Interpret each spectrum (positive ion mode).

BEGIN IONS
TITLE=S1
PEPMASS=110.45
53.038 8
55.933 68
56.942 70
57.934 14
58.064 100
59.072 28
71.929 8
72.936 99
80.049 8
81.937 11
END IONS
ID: Unknown. RT = 448 s

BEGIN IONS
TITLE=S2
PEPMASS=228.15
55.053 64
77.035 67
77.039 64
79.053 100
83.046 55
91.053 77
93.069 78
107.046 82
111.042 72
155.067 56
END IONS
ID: By mass alone: 77.039 C6H5+. RT = 450 s

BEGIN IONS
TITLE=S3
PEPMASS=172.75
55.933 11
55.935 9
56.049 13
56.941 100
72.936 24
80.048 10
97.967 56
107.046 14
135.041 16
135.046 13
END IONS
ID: Likely inorganic or metal-containing ion. Estimated probability 0.80. RT = 452 s

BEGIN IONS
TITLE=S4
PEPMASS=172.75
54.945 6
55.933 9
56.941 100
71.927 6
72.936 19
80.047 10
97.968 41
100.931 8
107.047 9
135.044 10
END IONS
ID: Likely inorganic or metal-containing ion. Estimated probability 0.80. RT = 445 s

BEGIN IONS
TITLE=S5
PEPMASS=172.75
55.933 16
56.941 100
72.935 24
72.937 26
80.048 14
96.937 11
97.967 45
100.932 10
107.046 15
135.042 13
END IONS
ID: Likely inorganic or metal-containing ion. Estimated probability 0.80. RT = 448 s

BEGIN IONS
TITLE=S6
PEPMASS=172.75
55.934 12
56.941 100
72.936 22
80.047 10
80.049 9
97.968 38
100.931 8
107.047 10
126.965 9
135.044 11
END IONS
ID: Likely inorganic or metal-containing ion. Estimated probability 0.80. RT = 450 s

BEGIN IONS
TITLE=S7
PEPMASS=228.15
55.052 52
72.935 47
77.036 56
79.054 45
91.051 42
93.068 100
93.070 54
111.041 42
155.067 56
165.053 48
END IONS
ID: By mass alone: 79.054 C6H7+. RT = 452 s

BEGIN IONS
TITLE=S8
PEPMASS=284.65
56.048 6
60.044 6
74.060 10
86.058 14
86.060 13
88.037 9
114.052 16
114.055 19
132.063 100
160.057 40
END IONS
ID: By mass alone: 74.060 C3H8NO+. RT = 449 s

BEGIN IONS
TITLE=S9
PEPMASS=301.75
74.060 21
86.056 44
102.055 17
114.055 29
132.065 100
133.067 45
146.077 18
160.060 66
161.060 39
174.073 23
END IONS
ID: By mass alone: 74.060 C3H8NO+. RT = 444 s

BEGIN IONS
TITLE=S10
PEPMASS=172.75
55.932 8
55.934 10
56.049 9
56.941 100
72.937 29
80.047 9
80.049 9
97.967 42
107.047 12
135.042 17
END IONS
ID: Likely inorganic or metal-containing ion. Estimated probability 0.80. RT = 452 s

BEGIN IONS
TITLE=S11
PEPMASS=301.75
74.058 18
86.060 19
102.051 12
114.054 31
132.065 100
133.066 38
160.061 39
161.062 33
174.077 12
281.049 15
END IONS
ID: By mass alone: 86.060 C4H8NO+. RT = 446 s

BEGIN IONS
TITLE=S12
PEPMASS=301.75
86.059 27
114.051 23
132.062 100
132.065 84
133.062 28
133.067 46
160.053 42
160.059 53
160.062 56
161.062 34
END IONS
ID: Not annotated. RT = 448 s

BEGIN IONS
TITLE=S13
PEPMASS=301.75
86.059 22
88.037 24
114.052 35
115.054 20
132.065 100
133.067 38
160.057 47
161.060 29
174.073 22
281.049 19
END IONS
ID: No annotation. RT = 445 s

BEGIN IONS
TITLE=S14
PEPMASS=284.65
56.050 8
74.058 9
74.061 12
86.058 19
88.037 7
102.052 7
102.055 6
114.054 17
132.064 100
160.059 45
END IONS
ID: By mass alone: 56.050 C3H6N+. RT = 452 s

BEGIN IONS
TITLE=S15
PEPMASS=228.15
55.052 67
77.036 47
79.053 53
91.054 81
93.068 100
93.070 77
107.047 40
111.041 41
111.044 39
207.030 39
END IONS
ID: By mass alone: 93.070 C7H9+, 91.054 C7H7+. RT = 449 s

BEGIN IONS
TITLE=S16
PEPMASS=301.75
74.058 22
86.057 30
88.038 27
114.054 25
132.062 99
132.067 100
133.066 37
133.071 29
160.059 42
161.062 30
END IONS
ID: No confident match or formula. RT = 452 s

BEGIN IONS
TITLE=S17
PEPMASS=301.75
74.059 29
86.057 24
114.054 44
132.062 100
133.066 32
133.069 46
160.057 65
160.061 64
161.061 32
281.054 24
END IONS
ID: No confident match or formula. RT = 451 s

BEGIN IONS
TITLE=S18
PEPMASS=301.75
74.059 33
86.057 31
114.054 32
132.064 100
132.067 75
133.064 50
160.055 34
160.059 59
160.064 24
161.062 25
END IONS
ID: Not annotated. RT = 453 s

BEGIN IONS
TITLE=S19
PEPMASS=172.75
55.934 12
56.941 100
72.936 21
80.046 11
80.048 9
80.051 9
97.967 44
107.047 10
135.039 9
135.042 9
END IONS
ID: Likely inorganic or metal-containing ion. Estimated probability 0.80. RT = 446 s

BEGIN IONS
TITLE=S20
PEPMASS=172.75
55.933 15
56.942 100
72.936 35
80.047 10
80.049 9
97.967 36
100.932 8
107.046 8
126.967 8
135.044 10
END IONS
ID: Likely inorganic or metal-containing ion. Estimated probability 0.80. RT = 446 s

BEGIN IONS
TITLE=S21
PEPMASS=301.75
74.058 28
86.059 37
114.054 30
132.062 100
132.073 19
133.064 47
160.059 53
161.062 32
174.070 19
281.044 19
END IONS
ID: Unassigned. RT = 447 s

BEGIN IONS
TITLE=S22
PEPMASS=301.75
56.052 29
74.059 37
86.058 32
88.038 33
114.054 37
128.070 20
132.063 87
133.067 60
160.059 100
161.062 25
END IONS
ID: Unknown. RT = 448 s

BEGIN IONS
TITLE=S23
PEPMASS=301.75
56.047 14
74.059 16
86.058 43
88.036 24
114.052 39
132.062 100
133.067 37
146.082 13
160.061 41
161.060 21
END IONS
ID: Not annotated. RT = 446 s

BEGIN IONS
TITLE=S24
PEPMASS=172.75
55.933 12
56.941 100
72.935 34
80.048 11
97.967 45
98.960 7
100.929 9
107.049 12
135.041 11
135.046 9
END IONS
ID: Likely inorganic or metal-containing ion. Estimated probability 0.80. RT = 451 s

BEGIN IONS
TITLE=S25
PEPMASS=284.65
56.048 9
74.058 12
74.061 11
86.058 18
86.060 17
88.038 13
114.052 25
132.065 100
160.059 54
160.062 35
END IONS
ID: Unknown. RT = 448 s

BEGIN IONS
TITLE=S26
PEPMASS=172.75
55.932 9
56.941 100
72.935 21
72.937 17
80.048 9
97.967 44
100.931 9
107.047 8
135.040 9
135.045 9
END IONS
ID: Likely inorganic or metal-containing ion. Estimated probability 0.80. RT = 447 s

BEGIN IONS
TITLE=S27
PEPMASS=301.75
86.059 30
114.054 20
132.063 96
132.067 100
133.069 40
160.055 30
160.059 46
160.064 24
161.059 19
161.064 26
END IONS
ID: No confident match or formula. RT = 450 s

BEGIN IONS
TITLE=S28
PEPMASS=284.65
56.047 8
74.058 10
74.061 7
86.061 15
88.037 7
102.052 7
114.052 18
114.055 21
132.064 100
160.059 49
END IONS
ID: Not annotated. RT = 453 s

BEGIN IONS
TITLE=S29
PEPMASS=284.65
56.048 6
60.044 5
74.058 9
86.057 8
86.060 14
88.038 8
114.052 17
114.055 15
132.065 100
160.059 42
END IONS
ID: No annotation. RT = 447 s

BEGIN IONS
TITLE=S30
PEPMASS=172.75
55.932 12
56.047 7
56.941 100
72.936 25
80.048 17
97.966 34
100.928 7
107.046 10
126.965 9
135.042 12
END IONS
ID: Likely inorganic or metal-containing ion. Estimated probability 0.80. RT = 450 s

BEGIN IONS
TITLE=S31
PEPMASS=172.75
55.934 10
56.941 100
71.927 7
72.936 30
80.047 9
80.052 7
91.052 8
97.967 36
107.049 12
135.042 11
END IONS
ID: Likely inorganic or metal-containing ion. Estimated probability 0.80. RT = 449 s

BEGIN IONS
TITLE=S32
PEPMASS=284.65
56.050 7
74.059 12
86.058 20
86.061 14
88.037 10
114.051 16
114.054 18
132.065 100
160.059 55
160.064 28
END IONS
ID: By mass alone: 56.050 C3H6N+. RT = 451 s

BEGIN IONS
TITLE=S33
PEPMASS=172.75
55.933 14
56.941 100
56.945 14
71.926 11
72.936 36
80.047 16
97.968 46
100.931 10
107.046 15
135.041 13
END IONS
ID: Likely inorganic or metal-containing ion. Estimated probability 0.80. RT = 453 s

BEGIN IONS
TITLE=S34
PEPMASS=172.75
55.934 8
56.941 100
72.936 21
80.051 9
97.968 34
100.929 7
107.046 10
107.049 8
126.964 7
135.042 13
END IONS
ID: Likely inorganic or metal-containing ion. Estimated probability 0.80. RT = 448 s

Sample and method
Source given for the study: Water
Sample metadata: material: river water passive sampler extract; method: in-house method, reversed-phase LC-HRMS
Accession: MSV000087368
